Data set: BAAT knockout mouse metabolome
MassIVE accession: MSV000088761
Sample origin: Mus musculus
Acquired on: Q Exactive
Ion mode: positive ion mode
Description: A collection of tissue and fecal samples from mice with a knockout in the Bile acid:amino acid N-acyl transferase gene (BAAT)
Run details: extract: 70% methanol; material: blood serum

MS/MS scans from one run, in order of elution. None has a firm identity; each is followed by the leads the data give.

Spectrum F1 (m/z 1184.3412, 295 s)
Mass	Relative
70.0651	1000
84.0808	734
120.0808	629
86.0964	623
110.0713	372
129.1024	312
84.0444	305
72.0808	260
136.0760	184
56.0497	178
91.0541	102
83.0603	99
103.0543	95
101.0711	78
By mass alone: 136.0760 C8H10NO+, 129.1024 C6H13N2O+, 120.0808 C8H10N+, 110.0713 C5H8N3+, 103.0543 C8H7+, 101.0711 C4H9N2O+, 91.0541 C7H7+, 86.0964 C5H12N+, 84.0808 C5H10N+, 84.0444 C4H6NO+, 83.0603 C4H7N2+, 72.0808 C4H10N+, 70.0651 C4H8N+, 56.0497 C3H6N+.

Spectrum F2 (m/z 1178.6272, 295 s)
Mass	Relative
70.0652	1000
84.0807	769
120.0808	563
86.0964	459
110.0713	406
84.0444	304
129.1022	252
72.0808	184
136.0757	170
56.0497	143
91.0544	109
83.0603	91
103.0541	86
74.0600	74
By mass alone: 136.0757 C8H10NO+, 129.1022 C6H13N2O+, 120.0808 C8H10N+, 110.0713 C5H8N3+, 103.0541 C8H7+, 91.0544 C7H7+, 86.0964 C5H12N+, 84.0807 C5H10N+, 84.0444 C4H6NO+, 83.0603 C4H7N2+, 74.0600 C3H8NO+, 72.0808 C4H10N+, 70.0652 C4H8N+, 56.0497 C3H6N+.

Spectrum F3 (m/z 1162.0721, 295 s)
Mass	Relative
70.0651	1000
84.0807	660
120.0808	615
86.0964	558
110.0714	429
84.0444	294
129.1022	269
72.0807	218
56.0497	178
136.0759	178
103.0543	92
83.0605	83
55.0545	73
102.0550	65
By mass alone: 136.0759 C8H10NO+, 129.1022 C6H13N2O+, 120.0808 C8H10N+, 110.0714 C5H8N3+, 103.0543 C8H7+, 102.0550 C4H8NO2+, 86.0964 C5H12N+, 84.0807 C5H10N+, 84.0444 C4H6NO+, 83.0605 C4H7N2+, 72.0807 C4H10N+, 70.0651 C4H8N+, 56.0497 C3H6N+, 55.0545 C4H7+.

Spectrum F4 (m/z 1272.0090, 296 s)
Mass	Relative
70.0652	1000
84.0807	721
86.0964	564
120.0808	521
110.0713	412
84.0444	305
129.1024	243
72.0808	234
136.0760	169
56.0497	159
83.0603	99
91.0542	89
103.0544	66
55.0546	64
By mass alone: 136.0760 C8H10NO+, 129.1024 C6H13N2O+, 120.0808 C8H10N+, 110.0713 C5H8N3+, 103.0544 C8H7+, 91.0542 C7H7+, 86.0964 C5H12N+, 84.0807 C5H10N+, 84.0444 C4H6NO+, 83.0603 C4H7N2+, 72.0808 C4H10N+, 70.0652 C4H8N+, 56.0497 C3H6N+, 55.0546 C4H7+.

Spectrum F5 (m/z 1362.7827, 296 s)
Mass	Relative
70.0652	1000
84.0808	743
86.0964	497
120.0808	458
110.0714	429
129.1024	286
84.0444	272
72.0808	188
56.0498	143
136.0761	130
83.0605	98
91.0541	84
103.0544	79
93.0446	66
By mass alone: 136.0761 C8H10NO+, 129.1024 C6H13N2O+, 120.0808 C8H10N+, 110.0714 C5H8N3+, 103.0544 C8H7+, 93.0446 C5H5N2+, 91.0541 C7H7+, 86.0964 C5H12N+, 84.0808 C5H10N+, 84.0444 C4H6NO+, 83.0605 C4H7N2+, 72.0808 C4H10N+, 70.0652 C4H8N+, 56.0498 C3H6N+.

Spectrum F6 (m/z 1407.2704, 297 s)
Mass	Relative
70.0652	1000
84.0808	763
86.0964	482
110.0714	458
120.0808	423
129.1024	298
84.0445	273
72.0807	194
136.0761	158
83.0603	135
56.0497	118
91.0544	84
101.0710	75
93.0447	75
By mass alone: 136.0761 C8H10NO+, 129.1024 C6H13N2O+, 120.0808 C8H10N+, 110.0714 C5H8N3+, 101.0710 C4H9N2O+, 93.0447 C5H5N2+, 91.0544 C7H7+, 86.0964 C5H12N+, 84.0808 C5H10N+, 84.0445 C4H6NO+, 83.0603 C4H7N2+, 72.0807 C4H10N+, 70.0652 C4H8N+, 56.0497 C3H6N+.

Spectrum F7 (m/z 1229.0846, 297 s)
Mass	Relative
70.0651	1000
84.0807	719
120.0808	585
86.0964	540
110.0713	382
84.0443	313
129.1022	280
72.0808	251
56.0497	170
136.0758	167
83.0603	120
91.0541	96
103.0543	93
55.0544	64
By mass alone: 136.0758 C8H10NO+, 129.1022 C6H13N2O+, 120.0808 C8H10N+, 110.0713 C5H8N3+, 103.0543 C8H7+, 91.0541 C7H7+, 86.0964 C5H12N+, 84.0807 C5H10N+, 84.0443 C4H6NO+, 83.0603 C4H7N2+, 72.0808 C4H10N+, 70.0651 C4H8N+, 56.0497 C3H6N+, 55.0544 C4H7+.

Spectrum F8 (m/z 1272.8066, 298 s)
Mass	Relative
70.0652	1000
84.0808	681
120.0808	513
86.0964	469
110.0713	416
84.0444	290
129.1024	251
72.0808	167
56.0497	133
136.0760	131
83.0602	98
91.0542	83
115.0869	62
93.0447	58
By mass alone: 136.0760 C8H10NO+, 129.1024 C6H13N2O+, 120.0808 C8H10N+, 115.0869 C5H11N2O+, 110.0713 C5H8N3+, 93.0447 C5H5N2+, 91.0542 C7H7+, 86.0964 C5H12N+, 84.0808 C5H10N+, 84.0444 C4H6NO+, 83.0602 C4H7N2+, 72.0808 C4H10N+, 70.0652 C4H8N+, 56.0497 C3H6N+.
